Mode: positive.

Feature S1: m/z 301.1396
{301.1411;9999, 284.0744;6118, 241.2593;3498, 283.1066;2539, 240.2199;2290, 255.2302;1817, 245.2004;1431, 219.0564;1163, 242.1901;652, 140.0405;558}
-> Ion formula probably C16H22NaO4+. This scan alone may not settle the call. Much of the strong signal is not assigned to this ion. RT = 169 s

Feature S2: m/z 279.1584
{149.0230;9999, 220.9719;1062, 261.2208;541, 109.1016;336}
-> Likely formula C16H22O4 ([M+H]+, ion C16H23O4+). Class: Benzene and substituted derivatives. (p = 0.90). RT = 174 s.
Peaks:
- 149.0230 C8H5O3+
Structure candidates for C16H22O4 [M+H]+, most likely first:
- 0.30 Dibutyl phthalate, CCCCOC(=O)c1ccccc1C(=O)OCCCC
- 0.08 Diisobutyl phthalate, CC(C)COC(=O)c1ccccc1C(=O)OCC(C)C
- 0.05 MEHP, CCCCC(CC)COC(=O)c1ccccc1C(=O)O
- 0.05 Octyl hydrogen phthalate, CCCCCCCCOC(=O)c1ccccc1C(=O)O
- 0.52 not listed

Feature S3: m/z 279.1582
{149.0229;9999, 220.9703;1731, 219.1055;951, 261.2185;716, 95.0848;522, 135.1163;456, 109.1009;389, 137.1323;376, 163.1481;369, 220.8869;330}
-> Likely formula C16H22O4 ([M+H]+, ion C16H23O4+). Class: Benzene and substituted derivatives. (p = 0.92). RT = 186 s.
Peaks:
- 95.0848 C7H11+
- 135.1163 C10H15+
- 149.0229 C8H5O3+
Structure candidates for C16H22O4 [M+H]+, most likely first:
- 0.30 Dibutyl phthalate, CCCCOC(=O)c1ccccc1C(=O)OCCCC
- 0.11 Diisobutyl phthalate, CC(C)COC(=O)c1ccccc1C(=O)OCC(C)C
- 0.08 MEHP, CCCCC(CC)COC(=O)c1ccccc1C(=O)O
- 0.05 Octyl hydrogen phthalate, CCCCCCCCOC(=O)c1ccccc1C(=O)O
- 0.46 not listed

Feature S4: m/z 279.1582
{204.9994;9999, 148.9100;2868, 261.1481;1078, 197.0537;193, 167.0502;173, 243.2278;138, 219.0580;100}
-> Ion formula probably C16H23O4+. This scan alone may not settle the call. Much of the strong signal is not assigned to this ion. RT = 187 s

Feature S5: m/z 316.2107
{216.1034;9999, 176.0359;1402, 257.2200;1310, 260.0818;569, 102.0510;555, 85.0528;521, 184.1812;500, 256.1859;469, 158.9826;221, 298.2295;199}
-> Ion formula C16H30NO5+; adduct and structure open. This scan alone may not settle the call. Much of the strong signal is not assigned to this ion. RT = 191 s

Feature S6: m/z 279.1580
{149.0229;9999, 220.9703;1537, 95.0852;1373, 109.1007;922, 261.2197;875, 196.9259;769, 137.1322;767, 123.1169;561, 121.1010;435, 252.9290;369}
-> Likely formula C16H22O4 ([M+H]+, ion C16H23O4+). Class: Benzene and substituted derivatives. (p = 0.94). RT = 196 s.
Peaks:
- 95.0852 C7H11+
- 109.1007 C8H13+
- 121.1010 C9H13+
- 123.1169 C9H15+
- 137.1322 C10H17+
- 149.0229 C8H5O3+
Structure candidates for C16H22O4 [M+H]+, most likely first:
- 0.30 Dibutyl phthalate, CCCCOC(=O)c1ccccc1C(=O)OCCCC
- 0.07 Diisobutyl phthalate, CC(C)COC(=O)c1ccccc1C(=O)OCC(C)C
- 0.05 MEHP, CCCCC(CC)COC(=O)c1ccccc1C(=O)O
- 0.58 not listed

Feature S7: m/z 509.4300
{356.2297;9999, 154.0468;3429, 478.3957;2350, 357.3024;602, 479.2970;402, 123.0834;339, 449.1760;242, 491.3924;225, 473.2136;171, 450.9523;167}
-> Ion formula probably C30H57N2O4+. This scan alone may not settle the call. Much of the strong signal is not assigned to this ion. RT = 208 s

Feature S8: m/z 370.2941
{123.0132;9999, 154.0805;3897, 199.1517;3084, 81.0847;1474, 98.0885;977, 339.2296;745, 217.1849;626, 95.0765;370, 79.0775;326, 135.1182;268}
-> Ion formula probably C21H40NO4+. This scan alone may not settle the call. Much of the strong signal is not assigned to this ion. RT = 214 s

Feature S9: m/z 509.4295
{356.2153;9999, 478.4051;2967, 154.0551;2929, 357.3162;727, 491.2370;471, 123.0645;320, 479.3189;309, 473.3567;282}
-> Ion formula probably C30H57N2O4+. This scan alone may not settle the call. RT = 220 s

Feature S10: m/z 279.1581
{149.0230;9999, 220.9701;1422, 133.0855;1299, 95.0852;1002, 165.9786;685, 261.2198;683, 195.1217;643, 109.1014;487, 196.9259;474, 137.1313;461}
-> Likely formula C16H22O4 ([M+H]+, ion C16H23O4+). Class: Benzene and substituted derivatives. (p = 0.89). RT = 220 s.
Peaks:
- 95.0852 C7H11+
- 109.1014 C8H13+
- 137.1313 C10H17+
- 149.0230 C8H5O3+

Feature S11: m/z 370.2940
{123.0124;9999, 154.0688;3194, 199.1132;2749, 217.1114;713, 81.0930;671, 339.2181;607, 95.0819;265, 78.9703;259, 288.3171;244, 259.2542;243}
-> Ion formula probably C21H40NO4+. This scan alone may not settle the call. RT = 226 s

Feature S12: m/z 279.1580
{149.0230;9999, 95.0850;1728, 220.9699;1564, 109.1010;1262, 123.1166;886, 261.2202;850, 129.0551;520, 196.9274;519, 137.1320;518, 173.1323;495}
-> Likely formula C16H22O4 ([M+H]+, ion C16H23O4+). (p = 0.93). RT = 233 s.
Peaks:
- 95.0850 C7H11+
- 109.1010 C8H13+
- 123.1166 C9H15+
- 129.0551 C6H9O3+
- 137.1320 C10H17+
- 149.0230 C8H5O3+
- 173.1323 C13H17+
Structure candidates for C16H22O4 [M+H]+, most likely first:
- 0.30 Dibutyl phthalate, CCCCOC(=O)c1ccccc1C(=O)OCCCC
- 0.07 Diisobutyl phthalate, CC(C)COC(=O)c1ccccc1C(=O)OCC(C)C
- 0.05 MEHP, CCCCC(CC)COC(=O)c1ccccc1C(=O)O
- 0.58 not listed

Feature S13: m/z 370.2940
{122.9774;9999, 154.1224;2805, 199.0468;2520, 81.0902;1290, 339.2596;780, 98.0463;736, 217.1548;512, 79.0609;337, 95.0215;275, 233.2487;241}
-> Ion formula probably C21H40NO4+. This scan alone may not settle the call. RT = 238 s

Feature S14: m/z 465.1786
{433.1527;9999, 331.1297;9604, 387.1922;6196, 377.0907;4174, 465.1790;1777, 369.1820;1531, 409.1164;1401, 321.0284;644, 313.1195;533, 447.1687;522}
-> Formula candidates: C20H35O8P2+ (100% of fragment height). Losses from the precursor: CH4O to 433.1527, C4H8 to 409.1164. RT = 240 s

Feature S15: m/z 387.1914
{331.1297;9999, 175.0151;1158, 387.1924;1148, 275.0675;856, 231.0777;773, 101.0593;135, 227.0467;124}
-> Formula candidates: C19H32O6P+ (100% of fragment height); C24H28NaO3+ (100% of fragment height). The first would be C19H31O6P as [M+H]+. If C19H32O6P+: fragments: 331.1297 C15H24O6P+, 275.0675 C11H16O6P+, 231.0777 C10H16O4P+, 175.0151 C6H8O4P+. Losses from the precursor: C4H8 to 331.1297. RT = 246 s

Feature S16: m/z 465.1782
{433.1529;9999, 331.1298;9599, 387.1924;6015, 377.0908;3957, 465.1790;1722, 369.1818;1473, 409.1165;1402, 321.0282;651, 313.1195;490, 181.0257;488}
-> Formula candidates: C20H35O8P2+ (100% of fragment height). The first would be C20H34O8P2 as [M+H]+. If C20H35O8P2+: peaks explained: 433.1529 C19H31O7P2+, 409.1165 C16H27O8P2+, 377.0908 C15H23O7P2+, 369.1818 C19H30O5P+, 321.0282 C11H15O7P2+, 313.1195 C15H22O5P+, 181.0257 C5H10O5P+. Losses from the precursor: CH4O to 433.1529, C4H8 to 409.1165. RT = 248 s

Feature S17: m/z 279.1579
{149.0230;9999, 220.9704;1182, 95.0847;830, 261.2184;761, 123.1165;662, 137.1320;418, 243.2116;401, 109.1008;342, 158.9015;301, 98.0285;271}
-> Likely formula C16H22O4 ([M+H]+, ion C16H23O4+). Class: Benzene and substituted derivatives. (p = 0.92). RT = 249 s.
Peaks:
- 95.0847 C7H11+
- 123.1165 C9H15+
- 137.1320 C10H17+
- 149.0230 C8H5O3+
Structure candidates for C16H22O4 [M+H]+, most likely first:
- 0.30 Dibutyl phthalate, CCCCOC(=O)c1ccccc1C(=O)OCCCC
- 0.11 Diisobutyl phthalate, CC(C)COC(=O)c1ccccc1C(=O)OCC(C)C
- 0.08 MEHP, CCCCC(CC)COC(=O)c1ccccc1C(=O)O
- 0.05 Octyl hydrogen phthalate, CCCCCCCCOC(=O)c1ccccc1C(=O)O
- 0.46 not listed

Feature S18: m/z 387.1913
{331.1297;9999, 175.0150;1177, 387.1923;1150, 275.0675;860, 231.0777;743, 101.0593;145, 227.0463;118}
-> Formula candidates: C19H32O6P+ (100% of fragment height); C24H28NaO3+ (100% of fragment height). The first would be C19H31O6P as [M+H]+. If C19H32O6P+: peaks explained: 331.1297 C15H24O6P+, 275.0675 C11H16O6P+, 231.0777 C10H16O4P+, 175.0150 C6H8O4P+. Losses from the precursor: C4H8 to 331.1297. RT = 256 s

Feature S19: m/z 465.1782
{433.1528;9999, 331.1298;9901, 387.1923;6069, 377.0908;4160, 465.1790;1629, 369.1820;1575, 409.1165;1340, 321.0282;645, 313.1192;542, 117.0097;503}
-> Formula candidates: C20H35O8P2+ (100% of fragment height). The first would be C20H34O8P2 as [M+H]+. If C20H35O8P2+: fragment formulas: 433.1528 C19H31O7P2+, 409.1165 C16H27O8P2+, 377.0908 C15H23O7P2+, 369.1820 C19H30O5P+, 321.0282 C11H15O7P2+, 313.1192 C15H22O5P+. Losses from the precursor: CH4O to 433.1528, C4H8 to 409.1165. RT = 257 s

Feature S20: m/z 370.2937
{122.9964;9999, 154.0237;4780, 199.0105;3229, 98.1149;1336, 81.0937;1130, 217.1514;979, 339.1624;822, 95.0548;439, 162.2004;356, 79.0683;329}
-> Ion formula probably C21H40NO4+. This scan alone may not settle the call. RT = 258 s

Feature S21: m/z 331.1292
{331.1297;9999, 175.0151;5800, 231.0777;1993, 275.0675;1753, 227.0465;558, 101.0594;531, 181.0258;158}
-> Ion formula probably C15H24O6P+. (p = 0.50). RT = 264 s.
Peaks:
- 101.0594 C5H9O2+
- 175.0151 C6H8O4P+
- 227.0465 C10H12O4P+
- 231.0777 C10H16O4P+
- 275.0675 C11H16O6P+ (loss of C4H8)
- 331.1297 C15H24O6P+ (precursor)
Structure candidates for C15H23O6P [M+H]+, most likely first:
- 0.15 CCCCOP(=O)(OCC1(CO)COC1)Oc1ccccc1 (in silico)
- 0.85 not listed

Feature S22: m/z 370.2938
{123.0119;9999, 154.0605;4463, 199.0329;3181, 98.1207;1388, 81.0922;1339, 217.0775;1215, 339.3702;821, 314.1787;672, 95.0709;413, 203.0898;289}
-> Ion formula probably C21H40NO4+. This scan alone may not settle the call. Much of the strong signal is not assigned to this ion. RT = 269 s

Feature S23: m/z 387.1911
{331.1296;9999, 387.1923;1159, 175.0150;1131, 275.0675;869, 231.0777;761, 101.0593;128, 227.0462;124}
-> Formula candidates: C19H32O6P+ (100% of fragment height); C24H28NaO3+ (100% of fragment height). The first would be C19H31O6P as [M+H]+. If C19H32O6P+: main product ions: 331.1296 C15H24O6P+, 275.0675 C11H16O6P+, 231.0777 C10H16O4P+, 175.0150 C6H8O4P+. Losses from the precursor: C4H8 to 331.1296. RT = 276 s

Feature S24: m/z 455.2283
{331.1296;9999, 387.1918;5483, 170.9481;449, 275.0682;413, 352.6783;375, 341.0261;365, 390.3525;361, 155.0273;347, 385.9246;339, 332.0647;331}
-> Ion formula probably C25H27N8O+. This scan alone may not settle the call. (p = 0.69). RT = 277 s.
Peaks:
- 331.1296 C18H15N6O+
- 387.1918 C22H23N6O+ (loss of C3H4N2)

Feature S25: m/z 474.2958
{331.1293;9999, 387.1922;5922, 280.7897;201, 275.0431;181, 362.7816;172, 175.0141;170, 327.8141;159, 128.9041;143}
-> Formula candidates: C24H45NO6P+ (74% of fragment height). RT = 279 s

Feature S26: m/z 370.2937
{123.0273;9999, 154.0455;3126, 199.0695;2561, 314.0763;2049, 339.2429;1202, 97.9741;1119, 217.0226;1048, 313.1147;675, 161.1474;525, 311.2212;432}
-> Ion formula probably C21H40NO4+. This scan alone may not settle the call. Much of the strong signal is not assigned to this ion. RT = 280 s

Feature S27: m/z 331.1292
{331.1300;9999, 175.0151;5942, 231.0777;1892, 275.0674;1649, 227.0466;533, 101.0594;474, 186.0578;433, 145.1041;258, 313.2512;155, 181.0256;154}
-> Ion formula probably C15H24O6P+. (p = 0.50). RT = 286 s.
Peaks:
- 101.0594 C5H9O2+
- 175.0151 C6H8O4P+
- 227.0466 C10H12O4P+
- 231.0777 C10H16O4P+
- 275.0674 C11H16O6P+ (loss of C4H8)
- 331.1300 C15H24O6P+ (precursor)
Structure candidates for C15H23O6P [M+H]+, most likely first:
- 0.15 CCCCOP(=O)(OCC1(CO)COC1)Oc1ccccc1 (in silico)
- 0.85 not listed

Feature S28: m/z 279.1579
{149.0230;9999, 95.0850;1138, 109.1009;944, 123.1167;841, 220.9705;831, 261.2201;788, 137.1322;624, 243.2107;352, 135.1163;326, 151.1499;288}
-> Likely formula C16H22O4 ([M+H]+, ion C16H23O4+). (p = 0.95). RT = 291 s.
Peaks:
- 95.0850 C7H11+
- 109.1009 C8H13+
- 123.1167 C9H15+
- 137.1322 C10H17+
- 149.0230 C8H5O3+
Structure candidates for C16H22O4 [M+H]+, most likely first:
- 0.30 Dibutyl phthalate, CCCCOC(=O)c1ccccc1C(=O)OCCCC
- 0.07 Diisobutyl phthalate, CC(C)COC(=O)c1ccccc1C(=O)OCC(C)C
- 0.05 MEHP, CCCCC(CC)COC(=O)c1ccccc1C(=O)O
- 0.58 not listed

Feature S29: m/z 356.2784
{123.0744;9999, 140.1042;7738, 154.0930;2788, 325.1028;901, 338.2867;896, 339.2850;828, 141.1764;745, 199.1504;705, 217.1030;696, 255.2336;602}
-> Ion formula probably C20H38NO4+. This scan alone may not settle the call. Much of the strong signal is not assigned to this ion. RT = 296 s

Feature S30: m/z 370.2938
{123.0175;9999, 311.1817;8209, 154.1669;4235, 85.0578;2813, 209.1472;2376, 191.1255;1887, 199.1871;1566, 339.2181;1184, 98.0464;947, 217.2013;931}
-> Ion formula probably C21H40NO4+. This scan alone may not settle the call. Much of the strong signal is not assigned to this ion. RT = 299 s

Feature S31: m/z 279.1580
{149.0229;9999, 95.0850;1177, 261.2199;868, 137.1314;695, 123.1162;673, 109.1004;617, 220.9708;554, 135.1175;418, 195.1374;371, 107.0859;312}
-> Likely formula C16H22O4 ([M+H]+, ion C16H23O4+). (p = 0.96). RT = 302 s.
Peaks:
- 95.0850 C7H11+
- 109.1004 C8H13+
- 123.1162 C9H15+
- 137.1314 C10H17+
- 149.0229 C8H5O3+
Structure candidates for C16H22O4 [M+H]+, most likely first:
- 0.30 Dibutyl phthalate, CCCCOC(=O)c1ccccc1C(=O)OCCCC
- 0.10 Diisobutyl phthalate, CC(C)COC(=O)c1ccccc1C(=O)OCC(C)C
- 0.04 MEHP, CCCCC(CC)COC(=O)c1ccccc1C(=O)O
- 0.56 not listed

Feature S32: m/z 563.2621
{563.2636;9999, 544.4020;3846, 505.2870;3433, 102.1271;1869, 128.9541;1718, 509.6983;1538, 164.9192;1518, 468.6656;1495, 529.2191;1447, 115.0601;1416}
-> Ion formula probably C34H35N4O4+. This scan alone may not settle the call. RT = 305 s

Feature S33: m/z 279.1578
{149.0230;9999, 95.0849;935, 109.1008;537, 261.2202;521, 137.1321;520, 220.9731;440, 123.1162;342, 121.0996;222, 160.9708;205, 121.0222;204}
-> Likely formula C16H22O4 ([M+H]+, ion C16H23O4+). This scan alone may not settle the call. (p = 0.89). RT = 312 s.
Peaks:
- 95.0849 C7H11+
- 109.1008 C8H13+
- 137.1321 C10H17+
- 149.0230 C8H5O3+
Structure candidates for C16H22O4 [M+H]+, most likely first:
- 0.30 Dibutyl phthalate, CCCCOC(=O)c1ccccc1C(=O)OCCCC
- 0.08 Diisobutyl phthalate, CC(C)COC(=O)c1ccccc1C(=O)OCC(C)C
- 0.05 Octyl hydrogen phthalate, CCCCCCCCOC(=O)c1ccccc1C(=O)O
- 0.57 not listed

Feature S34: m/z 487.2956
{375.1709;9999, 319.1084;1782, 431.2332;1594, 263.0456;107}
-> [M+H]+ of C29H43O4P; best candidate, uncertain: CC(C)(C)c1cc2c(c(C(C)(C)C)c1)OP(=O)(O)Oc1c(cc(C(C)(C)C)cc1C(C)(C)C)C2. (p = 0.54). RT = 316 s.
Peaks:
- 319.1084 C17H20O4P+
- 375.1709 C21H28O4P+
- 431.2332 C25H36O4P+ (loss of C4H8)
Structure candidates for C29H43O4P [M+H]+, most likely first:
- 0.54 CC(C)(C)c1cc2c(c(C(C)(C)C)c1)OP(=O)(O)Oc1c(cc(C(C)(C)C)cc1C(C)(C)C)C2
- 0.04 CC(C)(C)c1ccc2c(C(C)(C)C)c1Cc1c(C(C)(C)C)ccc(c1C(C)(C)C)OP(=O)(O)O2
- 0.04 COP1(=O)Oc2c(cc(C(C)(C)C)cc2C(C)(C)C)-c2cc(C(C)(C)C)cc(C(C)(C)C)c2O1
- 0.04 CC(C)(C)c1cc2c(c(C(C)(C)C)c1)Cc1c(cc(C(C)(C)C)cc1C(C)(C)C)OP(=O)(O)O2
- 0.34 not listed

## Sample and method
Species: Homo sapiens
Instrument: LTQ Velos ETD
Clinical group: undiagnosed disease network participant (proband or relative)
Material: blood plasma
Method: LC-MS/MS lipidomics, positive mode
Title: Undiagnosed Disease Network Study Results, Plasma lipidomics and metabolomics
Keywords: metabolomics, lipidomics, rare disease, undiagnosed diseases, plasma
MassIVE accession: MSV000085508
